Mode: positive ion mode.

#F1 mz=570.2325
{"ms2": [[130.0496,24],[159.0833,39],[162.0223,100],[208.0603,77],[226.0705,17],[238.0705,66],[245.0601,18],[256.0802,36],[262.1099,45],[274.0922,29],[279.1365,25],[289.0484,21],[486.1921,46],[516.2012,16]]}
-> Precursor loses 3 H2O to 516.2012. Fragments with one fitting formula: 130.0496 C5H8NO3+. It comes off at 3.0 min.

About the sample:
Source given for the study: food metagenome
Acquired on: maXis
This injection: method: dilution 1x; material: Frederick (purple) passion fruit
Data set: GFOP - subsets - Qemistree
